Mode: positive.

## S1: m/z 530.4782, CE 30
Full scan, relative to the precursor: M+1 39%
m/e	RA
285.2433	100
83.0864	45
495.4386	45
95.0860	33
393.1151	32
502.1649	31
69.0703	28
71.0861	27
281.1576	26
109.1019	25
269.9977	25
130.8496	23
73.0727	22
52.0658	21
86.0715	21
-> Ion formula probably C31H64NO5+. Retention time: 2036 s.
Peak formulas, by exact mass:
  69.0703 C5H9+
  71.0861 C5H11+
  83.0864 C6H11+
  95.0860 C7H11+
  109.1019 C8H13+
  285.2433 C17H33O3+

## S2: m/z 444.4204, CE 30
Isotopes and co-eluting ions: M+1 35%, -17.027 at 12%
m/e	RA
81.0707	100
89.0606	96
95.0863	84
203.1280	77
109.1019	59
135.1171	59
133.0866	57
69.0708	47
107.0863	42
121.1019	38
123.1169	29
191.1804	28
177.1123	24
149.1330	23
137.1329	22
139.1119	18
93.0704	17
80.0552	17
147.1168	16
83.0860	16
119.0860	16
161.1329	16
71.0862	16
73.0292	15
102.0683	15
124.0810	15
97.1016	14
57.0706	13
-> Likely formula C30H50O ([M+NH4]+, ion C30H54NO+). Retention time: 1993 s.
Possible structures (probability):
  Friedelin, CC1C(=O)CCC2C1(C)CCC1C2(C)CCC2(C)C3CC(C)(C)CCC3(C)CCC12C as [M+NH4]+: 0.08
  CC(C)=CCCC(C)(O)C1CCC2(C)C1CCC1C3(C)CCC(N)C(C)(C)C3CCC12C as [M+H]+: 0.07
  something else: 0.85
Peak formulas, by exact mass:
  57.0706 C4H9+
  69.0708 C5H9+
  71.0862 C5H11+
  81.0707 C6H9+
  83.0860 C6H11+
  93.0704 C7H9+
  95.0863 C7H11+
  97.1016 C7H13+
  107.0863 C8H11+
  109.1019 C8H13+
  119.0860 C9H11+
  121.1019 C9H13+
  123.1169 C9H15+
  135.1171 C10H15+
  137.1329 C10H17+
  139.1119 C9H15O+
  147.1168 C11H15+
  149.1330 C11H17+
  161.1329 C12H17+
  191.1804 C14H23+

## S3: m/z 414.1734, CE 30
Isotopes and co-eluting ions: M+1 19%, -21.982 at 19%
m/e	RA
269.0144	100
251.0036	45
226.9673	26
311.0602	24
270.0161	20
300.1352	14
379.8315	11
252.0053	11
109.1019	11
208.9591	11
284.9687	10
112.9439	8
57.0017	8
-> Probably not a sample metabolite as such: iron adduct ion, FeC16H38O6S+. Retention time: 2025 s.

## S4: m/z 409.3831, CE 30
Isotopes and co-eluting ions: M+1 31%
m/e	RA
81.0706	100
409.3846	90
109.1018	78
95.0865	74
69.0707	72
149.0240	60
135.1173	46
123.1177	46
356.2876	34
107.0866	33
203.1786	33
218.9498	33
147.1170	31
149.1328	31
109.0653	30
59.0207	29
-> Ion formula probably C30H49+. Retention time: 2018 s.
Peak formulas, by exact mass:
  69.0707 C5H9+
  81.0706 C6H9+
  95.0865 C7H11+
  107.0866 C8H11+
  109.1018 C8H13+
  123.1177 C9H15+
  135.1173 C10H15+
  147.1170 C11H15+
  149.1328 C11H17+
  409.3846 C30H49+ (precursor)

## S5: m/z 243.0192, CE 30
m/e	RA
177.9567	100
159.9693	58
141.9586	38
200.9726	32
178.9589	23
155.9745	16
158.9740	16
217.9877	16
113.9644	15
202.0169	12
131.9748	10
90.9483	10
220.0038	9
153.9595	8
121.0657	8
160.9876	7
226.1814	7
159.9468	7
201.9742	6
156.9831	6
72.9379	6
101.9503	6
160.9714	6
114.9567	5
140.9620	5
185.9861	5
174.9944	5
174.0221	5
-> Likely inorganic or metal-containing ion. Retention time: 2026 s.

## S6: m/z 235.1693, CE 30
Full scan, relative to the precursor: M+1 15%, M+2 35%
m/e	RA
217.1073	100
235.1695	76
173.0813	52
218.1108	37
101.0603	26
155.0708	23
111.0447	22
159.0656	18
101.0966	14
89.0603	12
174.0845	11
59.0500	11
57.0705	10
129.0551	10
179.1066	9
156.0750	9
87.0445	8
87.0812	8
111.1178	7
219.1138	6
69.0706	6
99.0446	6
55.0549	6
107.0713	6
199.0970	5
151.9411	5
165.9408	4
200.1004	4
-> Ion formula probably C15H23O2+. This spectrum alone may not be enough to confirm it. Much of the strong signal is not assigned to this ion. Retention time: 2023 s.

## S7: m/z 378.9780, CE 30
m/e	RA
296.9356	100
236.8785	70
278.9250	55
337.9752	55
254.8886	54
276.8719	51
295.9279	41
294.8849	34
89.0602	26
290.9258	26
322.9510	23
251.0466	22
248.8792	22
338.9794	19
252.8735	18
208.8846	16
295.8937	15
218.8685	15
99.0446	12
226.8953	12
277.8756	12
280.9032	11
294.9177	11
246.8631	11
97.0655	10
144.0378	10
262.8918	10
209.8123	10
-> Likely inorganic or metal-containing ion. The spectrum may be mixed. Retention time: 2001 s.

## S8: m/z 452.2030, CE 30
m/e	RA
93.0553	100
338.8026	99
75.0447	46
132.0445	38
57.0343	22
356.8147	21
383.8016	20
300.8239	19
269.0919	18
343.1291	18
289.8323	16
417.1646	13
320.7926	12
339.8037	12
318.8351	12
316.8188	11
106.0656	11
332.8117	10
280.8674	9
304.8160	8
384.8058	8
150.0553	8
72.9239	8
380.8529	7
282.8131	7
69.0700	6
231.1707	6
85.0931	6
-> The ion is C21H30N3O8+. A better scan would help confirm this. The spectrum may be mixed. Retention time: 2000 s.

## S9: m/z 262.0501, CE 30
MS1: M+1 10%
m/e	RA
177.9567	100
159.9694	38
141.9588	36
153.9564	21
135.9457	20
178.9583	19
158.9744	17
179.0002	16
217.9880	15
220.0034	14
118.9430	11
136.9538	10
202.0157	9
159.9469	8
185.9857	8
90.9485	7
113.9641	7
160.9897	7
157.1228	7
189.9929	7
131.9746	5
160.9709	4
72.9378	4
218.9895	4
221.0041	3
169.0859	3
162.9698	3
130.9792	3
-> Probably not a sample metabolite as such: iron adduct ion, FeC9H18O5+. Retention time: 2000 s.

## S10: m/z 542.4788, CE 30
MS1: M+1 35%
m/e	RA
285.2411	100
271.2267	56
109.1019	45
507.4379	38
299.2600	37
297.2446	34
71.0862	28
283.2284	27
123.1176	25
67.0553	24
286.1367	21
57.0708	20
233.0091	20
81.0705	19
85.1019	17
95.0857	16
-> Ion formula probably C32H64NO5+. Retention time: 2025 s.
Peak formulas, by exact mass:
  57.0708 C4H9+
  67.0553 C5H7+
  71.0862 C5H11+
  81.0705 C6H9+
  85.1019 C6H13+
  95.0857 C7H11+
  109.1019 C8H13+
  123.1176 C9H15+
  271.2267 C16H31O3+
  283.2284 C17H31O3+

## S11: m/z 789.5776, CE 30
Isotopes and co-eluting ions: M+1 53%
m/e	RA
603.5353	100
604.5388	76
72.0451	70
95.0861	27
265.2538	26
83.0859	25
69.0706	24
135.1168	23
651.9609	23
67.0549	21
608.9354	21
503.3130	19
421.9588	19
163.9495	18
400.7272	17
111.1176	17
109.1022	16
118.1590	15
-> No confident match or formula. Retention time: 1995 s.

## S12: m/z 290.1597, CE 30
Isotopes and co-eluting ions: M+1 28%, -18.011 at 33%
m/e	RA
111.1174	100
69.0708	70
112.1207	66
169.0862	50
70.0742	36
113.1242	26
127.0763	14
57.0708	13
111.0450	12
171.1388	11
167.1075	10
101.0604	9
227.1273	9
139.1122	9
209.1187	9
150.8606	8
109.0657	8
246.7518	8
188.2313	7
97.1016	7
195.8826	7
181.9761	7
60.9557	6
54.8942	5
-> Ion formula probably C13H24NO6+. Retention time: 2034 s.
Peak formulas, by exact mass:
  57.0708 C4H9+
  69.0708 C5H9+
  97.1016 C7H13+ loss of C6H11NO6
  101.0604 C5H9O2+ loss of C8H15NO4
  109.0657 C7H9O+ loss of C6H15NO5
  111.0450 C6H7O2+ loss of C7H17NO4
  111.1174 C8H15+ loss of C5H9NO6
  127.0763 C7H11O2+ loss of C6H13NO4
  139.1122 C9H15O+ loss of C4H9NO5
  167.1075 C10H15O2+ loss of C3H9NO4
  169.0862 C9H13O3+ loss of C4H11NO3
  171.1388 C10H19O2+ loss of C3H5NO4
  209.1187 C12H17O3+ loss of CH7NO3

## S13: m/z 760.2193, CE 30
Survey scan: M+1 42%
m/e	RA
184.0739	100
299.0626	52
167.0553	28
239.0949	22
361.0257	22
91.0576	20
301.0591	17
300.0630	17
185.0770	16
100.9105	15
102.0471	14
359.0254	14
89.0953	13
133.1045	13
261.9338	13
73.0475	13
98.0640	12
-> Likely siloxane background ion. A better scan would help confirm this. Retention time: 2007 s.

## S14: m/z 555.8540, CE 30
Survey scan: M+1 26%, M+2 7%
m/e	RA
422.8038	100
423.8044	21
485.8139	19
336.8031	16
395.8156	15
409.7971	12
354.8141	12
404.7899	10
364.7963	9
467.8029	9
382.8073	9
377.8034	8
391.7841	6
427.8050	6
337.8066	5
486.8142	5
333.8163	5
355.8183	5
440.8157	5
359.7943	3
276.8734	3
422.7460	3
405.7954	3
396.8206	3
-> Likely inorganic or metal-containing ion. Retention time: 2000 s.

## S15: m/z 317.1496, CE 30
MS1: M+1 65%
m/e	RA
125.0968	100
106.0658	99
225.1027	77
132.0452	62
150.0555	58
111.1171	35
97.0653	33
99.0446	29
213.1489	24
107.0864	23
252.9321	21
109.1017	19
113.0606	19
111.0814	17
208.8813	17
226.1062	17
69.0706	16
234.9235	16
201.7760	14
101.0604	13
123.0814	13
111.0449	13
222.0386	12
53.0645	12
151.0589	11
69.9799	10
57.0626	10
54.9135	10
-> Unassigned. Retention time: 2028 s.

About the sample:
Study organism: Reticulitermes speratus
MS platform: Q Exactive
This injection: tissue: Queen food; organism: Reticulitermes speratus; isolate: QF_MT552
